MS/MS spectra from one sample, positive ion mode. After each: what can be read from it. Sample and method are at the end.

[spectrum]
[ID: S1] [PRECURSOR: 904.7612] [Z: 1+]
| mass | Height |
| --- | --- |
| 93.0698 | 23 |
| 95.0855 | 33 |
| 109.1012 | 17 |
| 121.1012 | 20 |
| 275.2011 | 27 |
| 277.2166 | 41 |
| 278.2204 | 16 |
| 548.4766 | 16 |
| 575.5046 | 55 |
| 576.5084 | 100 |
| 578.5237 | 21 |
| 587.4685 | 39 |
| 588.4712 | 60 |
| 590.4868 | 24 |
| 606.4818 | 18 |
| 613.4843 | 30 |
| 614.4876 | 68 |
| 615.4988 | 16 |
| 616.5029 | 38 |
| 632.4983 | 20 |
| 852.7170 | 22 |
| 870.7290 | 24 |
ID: Tentative composition C55H102NO8+. It comes off at 9.5 min. Collision energy 35.

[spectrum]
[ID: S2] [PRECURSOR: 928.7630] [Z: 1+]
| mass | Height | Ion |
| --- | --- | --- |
| 95.0856 | 55 | C7H11+ |
| 109.1012 | 40 | C8H13+ |
| 289.1808 | 63 | C18H25O3+ |
| 293.2120 | 33 | C18H29O3+ |
| 339.2904 | 27 | C21H39O3+ |
| 351.2152 | 32 |  |
| 523.4739 | 75 | C33H63O4+ |
| 561.4531 | 42 | C35H61O5+ |
| 575.5061 | 51 |  |
| 577.5193 | 45 | C37H69O4+ |
| 589.4813 | 33 | C37H65O5+ |
| 597.4897 | 30 | C39H65O4+ |
| 601.5208 | 66 | C39H69O4+ |
| 603.5359 | 53 | C39H71O4+ |
| 611.4675 | 62 | C39H63O5+ |
| 613.4829 | 48 | C39H65O5+ |
| 627.4647 | 32 | C39H63O6+ |
| 628.4663 | 36 |  |
| 629.4759 | 100 | C39H65O6+ |
| 631.4937 | 50 | C39H67O6+ |
| 693.5681 | 48 | C42H77O7+ |
| 893.7203 | 57 | C57H97O7+ loss of H2O + NH3 |
ID: Composition C57H102NO8+; not identified further. A better scan would help confirm this. Estimated probability 0.96. It comes off at 9.5 min. Collision energy 35.

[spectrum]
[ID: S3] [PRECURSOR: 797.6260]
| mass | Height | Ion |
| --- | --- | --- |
| 95.0855 | 5 | C7H11+ |
| 97.1012 | 4 | C7H13+ |
| 109.1013 | 3 | C8H13+ |
| 125.0962 | 3 | C8H13O+ |
| 175.0965 | 3 | C8H15O4+ |
| 213.1125 | 13 | C11H17O4+ |
| 214.1157 | 4 |  |
| 227.1282 | 10 | C12H19O4+ |
| 228.1318 | 3 |  |
| 495.3700 | 7 | C29H51O6+ |
| 496.3732 | 10 |  |
| 497.3855 | 9 | C29H53O6+ |
| 498.3885 | 16 |  |
| 509.3851 | 5 | C30H53O6+ |
| 510.3887 | 9 |  |
| 515.3732 | 9 |  |
| 524.4005 | 9 |  |
| 577.5182 | 4 |  |
| 592.5393 | 7 |  |
| 606.5565 | 16 |  |
| 762.6343 | 17 |  |
| 797.6288 | 100 | C48H86NaO7+ precursor |
ID: Tentative composition C48H86NaO7+. The spectrum may be mixed. It comes off at 9.5 min. Collision energy 35.

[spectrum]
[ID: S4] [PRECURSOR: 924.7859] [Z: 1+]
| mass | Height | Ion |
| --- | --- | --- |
| 95.0856 | 49 | C7H11+ |
| 109.1013 | 56 | C8H13+ |
| 121.1012 | 24 |  |
| 123.1169 | 17 | C9H15+ |
| 245.2268 | 19 | C18H29+ |
| 313.2745 | 42 | C19H37O3+ |
| 467.3749 | 55 | C28H51O5+ |
| 491.3745 | 18 | C30H51O5+ |
| 493.3906 | 51 | C30H53O5+ |
| 507.4058 | 33 | C31H55O5+ |
| 533.4216 | 48 |  |
| 575.5047 | 94 | C37H67O4+ |
| 577.5204 | 100 | C37H69O4+ |
| 578.5243 | 19 |  |
| 579.5286 | 24 |  |
| 591.4995 | 29 | C37H67O5+ |
| 593.5148 | 59 | C37H69O5+ |
| 599.5060 | 19 |  |
| 607.4937 | 19 | C37H67O6+ |
| 617.5149 | 55 |  |
| 633.5086 | 37 |  |
| 855.7444 | 37 |  |
ID: Tentative composition C55H106NO9+. It comes off at 9.5 min. Collision energy 35.

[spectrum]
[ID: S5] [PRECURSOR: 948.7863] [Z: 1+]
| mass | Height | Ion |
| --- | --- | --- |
| 95.0855 | 29 | C7H11+ |
| 97.1012 | 10 | C7H13+ |
| 109.1012 | 19 | C8H13+ |
| 121.1012 | 15 |  |
| 135.1169 | 16 |  |
| 275.2012 | 25 | C18H27O2+ |
| 291.1964 | 11 | C18H27O3+ |
| 339.2908 | 35 | C21H39O3+ |
| 517.3907 | 18 | C32H53O5+ |
| 531.4056 | 11 | C33H55O5+ |
| 577.5206 | 32 | C37H69O4+ |
| 603.5364 | 100 | C39H71O4+ |
| 605.5495 | 17 | C39H73O4+ |
| 613.4843 | 39 |  |
| 615.4984 | 26 | C39H67O5+ |
| 629.4793 | 20 |  |
| 631.4943 | 58 | C39H67O6+ |
| 647.4871 | 15 | C39H67O7+ |
| 649.5012 | 17 |  |
| 879.7444 | 12 |  |
| 895.7396 | 20 | C57H99O7+ loss of 2 H2O + NH3 |
| 913.7511 | 12 | C57H101O8+ loss of H2O + NH3 |
ID: Tentative composition C57H106NO9+. It comes off at 9.5 min. Collision energy 35.

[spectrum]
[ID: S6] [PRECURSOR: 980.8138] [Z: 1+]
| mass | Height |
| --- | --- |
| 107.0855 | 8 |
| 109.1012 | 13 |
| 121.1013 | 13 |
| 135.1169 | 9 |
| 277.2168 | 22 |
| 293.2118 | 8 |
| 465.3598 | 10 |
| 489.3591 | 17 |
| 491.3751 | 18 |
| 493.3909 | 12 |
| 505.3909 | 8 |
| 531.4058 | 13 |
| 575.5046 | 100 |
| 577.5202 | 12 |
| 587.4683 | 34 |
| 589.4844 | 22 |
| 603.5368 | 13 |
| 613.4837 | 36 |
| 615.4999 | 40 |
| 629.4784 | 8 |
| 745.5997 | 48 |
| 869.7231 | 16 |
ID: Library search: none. Formula: undetermined. By mass alone: 109.1012 C8H13+, 107.0855 C8H11+. It comes off at 9.5 min. Collision energy 35.

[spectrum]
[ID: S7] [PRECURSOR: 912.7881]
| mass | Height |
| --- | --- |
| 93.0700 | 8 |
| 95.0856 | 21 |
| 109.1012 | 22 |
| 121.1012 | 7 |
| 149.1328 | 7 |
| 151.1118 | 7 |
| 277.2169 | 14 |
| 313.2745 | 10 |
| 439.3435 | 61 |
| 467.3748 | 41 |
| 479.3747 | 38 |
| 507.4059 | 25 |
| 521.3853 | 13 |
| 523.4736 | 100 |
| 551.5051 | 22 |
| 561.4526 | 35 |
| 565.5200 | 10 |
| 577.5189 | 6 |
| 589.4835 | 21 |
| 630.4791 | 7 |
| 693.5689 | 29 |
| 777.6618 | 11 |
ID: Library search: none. Formula: undetermined. By mass alone: 151.1118 C10H15O+, 149.1328 C11H17+, 109.1012 C8H13+, 95.0856 C7H11+, 93.0700 C7H9+. It comes off at 9.5 min. Collision energy 35.

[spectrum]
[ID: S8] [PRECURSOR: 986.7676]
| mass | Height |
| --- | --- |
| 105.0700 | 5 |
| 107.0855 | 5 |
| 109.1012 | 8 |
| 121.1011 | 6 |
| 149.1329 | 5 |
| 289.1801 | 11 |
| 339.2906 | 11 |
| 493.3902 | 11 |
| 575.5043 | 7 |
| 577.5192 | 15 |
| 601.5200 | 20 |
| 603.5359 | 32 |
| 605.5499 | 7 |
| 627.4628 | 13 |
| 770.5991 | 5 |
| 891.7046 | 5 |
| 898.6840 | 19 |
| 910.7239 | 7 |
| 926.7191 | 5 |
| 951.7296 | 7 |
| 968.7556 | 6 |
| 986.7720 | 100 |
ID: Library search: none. Formula: undetermined. Precursor loses H2O to 968.7556, H2O + NH3 to 951.7296. By mass alone: 149.1329 C11H17+, 109.1012 C8H13+, 107.0855 C8H11+, 105.0700 C8H9+. It comes off at 9.5 min. Collision energy 35.

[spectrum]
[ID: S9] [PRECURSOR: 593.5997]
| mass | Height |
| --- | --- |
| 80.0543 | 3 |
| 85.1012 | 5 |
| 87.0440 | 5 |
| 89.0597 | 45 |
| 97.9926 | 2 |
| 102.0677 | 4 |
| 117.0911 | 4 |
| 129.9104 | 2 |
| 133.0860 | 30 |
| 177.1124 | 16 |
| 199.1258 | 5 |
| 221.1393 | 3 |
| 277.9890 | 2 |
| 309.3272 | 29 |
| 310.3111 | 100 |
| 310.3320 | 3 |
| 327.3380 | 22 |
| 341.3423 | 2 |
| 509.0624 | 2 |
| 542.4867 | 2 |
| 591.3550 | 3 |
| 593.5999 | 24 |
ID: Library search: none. Formula: undetermined. By mass alone: 133.0860 C6H13O3+, 89.0597 C4H9O2+, 87.0440 C4H7O2+. Often a marker: 133.0860 (polyethylene glycol unit), 89.0597 (polyethylene glycol unit); isomers are possible. The spectrum may be mixed. It comes off at 9.5 min. Collision energy 35.

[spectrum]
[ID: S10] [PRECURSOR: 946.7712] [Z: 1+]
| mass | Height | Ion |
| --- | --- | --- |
| 95.0856 | 35 | C7H11+ |
| 109.1012 | 18 | C8H13+ |
| 121.1013 | 22 |  |
| 137.0963 | 16 | C9H13O+ |
| 151.1120 | 21 | C10H15O+ |
| 275.2013 | 31 | C18H27O2+ |
| 289.1804 | 37 | C18H25O3+ |
| 291.1962 | 50 | C18H27O3+ |
| 339.2905 | 52 | C21H39O3+ |
| 577.5206 | 68 | C37H69O4+ |
| 578.5244 | 16 |  |
| 601.5212 | 35 | C39H69O4+ |
| 603.5366 | 97 | C39H71O4+ |
| 605.5515 | 42 | C39H73O4+ |
| 613.4842 | 92 | C39H65O5+ |
| 629.4793 | 100 | C39H65O6+ |
| 645.4744 | 57 | C39H65O7+ |
| 647.4899 | 95 | C39H67O7+ |
| 655.4921 | 16 |  |
| 673.5042 | 20 | C41H69O7+ |
| 911.7353 | 23 | C57H99O8+ loss of H2O + NH3 |
| 946.7651 | 19 | C57H104NO9+ precursor |
ID: Tentative composition C57H104NO9+. It comes off at 9.6 min. Collision energy 35.

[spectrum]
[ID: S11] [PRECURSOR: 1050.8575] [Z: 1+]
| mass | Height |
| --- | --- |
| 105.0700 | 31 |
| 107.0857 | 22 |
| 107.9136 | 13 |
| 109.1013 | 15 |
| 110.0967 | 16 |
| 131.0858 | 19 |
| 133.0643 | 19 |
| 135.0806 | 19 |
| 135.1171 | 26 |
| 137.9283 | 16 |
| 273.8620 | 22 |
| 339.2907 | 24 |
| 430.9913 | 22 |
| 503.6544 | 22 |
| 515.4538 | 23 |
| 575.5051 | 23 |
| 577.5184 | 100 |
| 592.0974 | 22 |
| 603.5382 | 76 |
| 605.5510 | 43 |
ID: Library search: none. Formula: undetermined. By mass alone: 135.0806 C9H11O+, 131.0858 C10H11+, 110.0967 C7H12N+, 109.1013 C8H13+, 107.0857 C8H11+, 105.0700 C8H9+. It comes off at 9.6 min. Collision energy 35.

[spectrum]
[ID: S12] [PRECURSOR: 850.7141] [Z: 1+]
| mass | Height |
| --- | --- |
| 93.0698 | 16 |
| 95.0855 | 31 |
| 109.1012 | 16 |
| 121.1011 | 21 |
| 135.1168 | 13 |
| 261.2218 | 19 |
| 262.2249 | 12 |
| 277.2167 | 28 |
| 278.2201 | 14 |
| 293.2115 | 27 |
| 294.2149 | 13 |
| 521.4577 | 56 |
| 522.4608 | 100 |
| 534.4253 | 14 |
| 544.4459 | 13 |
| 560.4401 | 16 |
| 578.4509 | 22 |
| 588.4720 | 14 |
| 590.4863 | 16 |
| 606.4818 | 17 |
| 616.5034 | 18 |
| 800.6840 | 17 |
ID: Tentative composition C51H96NO8+. A better scan would help confirm this. It comes off at 9.6 min. Collision energy 35.

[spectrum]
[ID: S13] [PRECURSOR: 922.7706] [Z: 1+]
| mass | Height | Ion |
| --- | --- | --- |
| 95.0855 | 19 | C7H11+ |
| 109.1011 | 15 | C8H13+ |
| 121.1012 | 11 |  |
| 135.1170 | 10 |  |
| 275.2011 | 44 | C18H27O2+ |
| 293.2115 | 16 | C18H29O3+ |
| 313.2744 | 17 | C19H37O3+ |
| 339.2903 | 14 | C21H39O3+ |
| 491.3740 | 10 | C30H51O5+ |
| 493.3898 | 15 | C30H53O5+ |
| 575.5048 | 34 | C37H67O4+ |
| 577.5199 | 100 | C37H69O4+ |
| 587.4688 | 27 |  |
| 589.4837 | 10 | C37H65O5+ |
| 605.4788 | 31 | C37H65O6+ |
| 613.4841 | 30 |  |
| 623.4888 | 10 | C37H67O7+ |
| 631.4943 | 38 |  |
| 649.5016 | 10 | C39H69O7+ |
| 747.6151 | 11 | C46H83O7+ |
| 869.7242 | 22 | C55H97O7+ loss of 2 H2O + NH3 |
| 887.7338 | 15 | C55H99O8+ loss of H2O + NH3 |
ID: Ion C55H104NO9+, likely [M+NH4]+ of C55H100O9; structure open. Estimated probability 0.81. It comes off at 9.6 min. Collision energy 35.

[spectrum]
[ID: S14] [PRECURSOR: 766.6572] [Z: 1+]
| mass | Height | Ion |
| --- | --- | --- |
| 95.0854 | 6 | C7H11+ |
| 97.1011 | 2 |  |
| 109.1011 | 18 | C8H13+ |
| 121.1011 | 3 |  |
| 135.1168 | 2 |  |
| 173.1174 | 6 | C9H17O3+ |
| 265.2529 | 4 | C18H33O+ |
| 465.3584 | 5 | C28H49O5+ |
| 467.3744 | 52 | C28H51O5+ |
| 493.3902 | 100 | C30H53O5+ |
| 495.4056 | 2 |  |
| 577.5202 | 57 | C37H69O4+ |
ID: Tentative composition C46H88NO7+. It comes off at 9.6 min. Collision energy 35.

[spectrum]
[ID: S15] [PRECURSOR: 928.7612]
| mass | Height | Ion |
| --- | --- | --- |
| 95.0855 | 40 | C7H11+ |
| 105.0698 | 13 | C8H9+ |
| 109.1011 | 24 | C8H13+ |
| 119.0855 | 13 | C9H11+ |
| 121.1011 | 18 |  |
| 133.1012 | 13 | C10H13+ |
| 135.1169 | 19 |  |
| 261.2216 | 16 | C18H29O+ |
| 277.2165 | 28 | C18H29O2+ |
| 293.2114 | 58 | C18H29O3+ |
| 337.2749 | 15 | C21H37O3+ |
| 523.4728 | 18 | C33H63O4+ |
| 597.4891 | 42 | C39H65O4+ |
| 599.5048 | 47 | C39H67O4+ |
| 601.5203 | 30 | C39H69O4+ |
| 603.5356 | 22 | C39H71O4+ |
| 611.4703 | 13 |  |
| 613.4835 | 65 | C39H65O5+ |
| 629.4786 | 100 | C39H65O6+ |
| 631.4947 | 41 | C39H67O6+ |
| 877.7294 | 40 |  |
| 893.7196 | 15 |  |
ID: Ion C57H102NO8+, likely [M+NH4]+ of C57H98O8; structure open. Class: Glycerolipids. Estimated probability 0.85. It comes off at 9.6 min. Collision energy 35.

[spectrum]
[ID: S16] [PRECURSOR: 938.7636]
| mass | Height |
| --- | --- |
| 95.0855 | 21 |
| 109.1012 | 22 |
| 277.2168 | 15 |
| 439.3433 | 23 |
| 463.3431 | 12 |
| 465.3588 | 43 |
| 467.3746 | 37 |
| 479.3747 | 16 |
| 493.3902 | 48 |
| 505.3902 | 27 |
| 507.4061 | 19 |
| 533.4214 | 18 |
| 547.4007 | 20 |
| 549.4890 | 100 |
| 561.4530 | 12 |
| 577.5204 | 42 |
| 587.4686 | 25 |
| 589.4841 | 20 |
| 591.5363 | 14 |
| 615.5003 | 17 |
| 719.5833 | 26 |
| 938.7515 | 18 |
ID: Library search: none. Formula: undetermined. By mass alone: 109.1012 C8H13+, 95.0855 C7H11+. The spectrum may be mixed. It comes off at 9.6 min. Collision energy 35.

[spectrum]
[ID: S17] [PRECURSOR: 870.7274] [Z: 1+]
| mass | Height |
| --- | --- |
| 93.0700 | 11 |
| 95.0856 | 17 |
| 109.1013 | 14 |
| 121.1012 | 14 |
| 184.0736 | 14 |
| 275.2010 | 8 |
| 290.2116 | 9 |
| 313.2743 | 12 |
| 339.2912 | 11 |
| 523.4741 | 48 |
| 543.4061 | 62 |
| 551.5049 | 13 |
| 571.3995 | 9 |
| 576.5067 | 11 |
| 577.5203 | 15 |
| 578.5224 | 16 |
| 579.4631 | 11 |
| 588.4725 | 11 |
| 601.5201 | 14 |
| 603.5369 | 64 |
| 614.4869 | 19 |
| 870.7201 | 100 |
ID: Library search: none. Formula: undetermined. By mass alone: 109.1013 C8H13+, 95.0856 C7H11+, 93.0700 C7H9+. It comes off at 9.6 min. Collision energy 35.

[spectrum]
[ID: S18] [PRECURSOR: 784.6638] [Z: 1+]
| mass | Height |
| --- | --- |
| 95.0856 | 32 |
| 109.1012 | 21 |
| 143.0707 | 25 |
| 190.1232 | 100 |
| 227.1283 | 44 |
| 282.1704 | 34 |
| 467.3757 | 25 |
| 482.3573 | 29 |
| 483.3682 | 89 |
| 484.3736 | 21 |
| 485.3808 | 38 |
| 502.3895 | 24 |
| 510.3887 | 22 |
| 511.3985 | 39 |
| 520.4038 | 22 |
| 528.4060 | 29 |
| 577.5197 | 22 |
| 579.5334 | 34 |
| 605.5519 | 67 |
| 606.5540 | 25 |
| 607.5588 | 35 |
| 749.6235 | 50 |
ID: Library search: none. Formula: undetermined. Precursor loses H2O + NH3 to 749.6235. By mass alone: 143.0707 C7H11O3+, 109.1012 C8H13+, 95.0856 C7H11+. It comes off at 9.6 min. Collision energy 35.

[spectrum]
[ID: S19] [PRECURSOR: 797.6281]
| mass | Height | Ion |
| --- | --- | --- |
| 95.0855 | 4 | C7H11+ |
| 109.1011 | 4 | C8H13+ |
| 111.0805 | 4 | C7H11O+ |
| 135.1170 | 2 |  |
| 157.0863 | 3 | C8H13O3+ |
| 175.0966 | 5 | C8H15O4+ |
| 195.0993 | 3 | C9H16NaO3+ |
| 213.1125 | 28 | C11H17O4+ |
| 214.1156 | 6 |  |
| 477.3594 | 3 | C29H49O5+ |
| 478.3615 | 4 |  |
| 495.3700 | 11 | C29H51O6+ |
| 496.3731 | 18 |  |
| 497.3854 | 11 | C29H53O6+ |
| 498.3884 | 19 |  |
| 515.3721 | 9 |  |
| 577.5184 | 3 |  |
| 578.5242 | 2 |  |
| 605.5513 | 5 | C39H73O4+ |
| 606.5551 | 25 |  |
| 762.6345 | 16 |  |
| 797.6286 | 100 | C48H86NaO7+ precursor |
ID: Tentative composition C48H86NaO7+. The spectrum may be mixed. It comes off at 9.6 min. Collision energy 35.

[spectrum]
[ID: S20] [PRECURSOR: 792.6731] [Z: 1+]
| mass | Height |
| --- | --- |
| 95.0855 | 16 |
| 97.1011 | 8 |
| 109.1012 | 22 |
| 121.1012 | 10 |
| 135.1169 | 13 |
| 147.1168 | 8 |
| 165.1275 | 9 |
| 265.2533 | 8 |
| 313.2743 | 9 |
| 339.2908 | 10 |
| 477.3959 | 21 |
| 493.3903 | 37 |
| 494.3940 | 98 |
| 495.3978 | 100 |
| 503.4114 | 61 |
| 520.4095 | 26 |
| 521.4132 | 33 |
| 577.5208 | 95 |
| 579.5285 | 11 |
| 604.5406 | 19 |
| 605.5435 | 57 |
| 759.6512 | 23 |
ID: Tentative composition C48H90NO7+. It comes off at 9.6 min. Collision energy 35.

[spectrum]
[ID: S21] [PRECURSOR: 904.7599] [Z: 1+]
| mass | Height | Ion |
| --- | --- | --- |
| 93.0699 | 15 | C7H9+ |
| 95.0855 | 25 | C7H11+ |
| 109.1012 | 15 | C8H13+ |
| 121.1012 | 17 |  |
| 135.1170 | 21 |  |
| 259.2063 | 15 | C18H27O+ |
| 275.2010 | 17 | C18H27O2+ |
| 277.2169 | 36 | C18H29O2+ |
| 293.2120 | 16 | C18H29O3+ |
| 339.2907 | 12 | C21H39O3+ |
| 465.3594 | 12 | C28H49O5+ |
| 493.3908 | 16 | C30H53O5+ |
| 505.3914 | 19 |  |
| 533.4206 | 13 | C33H57O5+ |
| 575.5047 | 100 | C37H67O4+ |
| 577.5193 | 24 | C37H69O4+ |
| 587.4686 | 68 | C37H63O5+ |
| 589.4827 | 15 | C37H65O5+ |
| 613.4853 | 32 |  |
| 615.5002 | 40 | C39H67O5+ |
| 631.4950 | 11 | C39H67O6+ |
| 869.7236 | 18 | C55H97O7+ loss of H2O + NH3 |
ID: Tentative composition C55H102NO8+. It comes off at 9.6 min. Collision energy 35.

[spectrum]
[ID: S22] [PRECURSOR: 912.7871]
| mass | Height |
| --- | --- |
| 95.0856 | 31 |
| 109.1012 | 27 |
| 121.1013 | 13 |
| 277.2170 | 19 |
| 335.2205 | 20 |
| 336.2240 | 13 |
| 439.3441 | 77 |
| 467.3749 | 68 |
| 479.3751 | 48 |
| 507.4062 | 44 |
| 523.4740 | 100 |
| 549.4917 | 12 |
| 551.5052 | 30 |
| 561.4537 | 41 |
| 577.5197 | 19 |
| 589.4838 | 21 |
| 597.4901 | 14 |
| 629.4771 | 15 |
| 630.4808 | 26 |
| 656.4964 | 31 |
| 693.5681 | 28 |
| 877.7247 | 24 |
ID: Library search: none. Formula: undetermined. By mass alone: 109.1012 C8H13+, 95.0856 C7H11+. The spectrum may be mixed. It comes off at 9.6 min. Collision energy 35.

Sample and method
Organism: Homo sapiens
MS platform: Obitrap ID-X Tribrid
Time: 2-10 days (fresh, pre-placement)
Clinical group: deceased body donor
Decomposition stage: Fresh
Material: tibial bone
Method: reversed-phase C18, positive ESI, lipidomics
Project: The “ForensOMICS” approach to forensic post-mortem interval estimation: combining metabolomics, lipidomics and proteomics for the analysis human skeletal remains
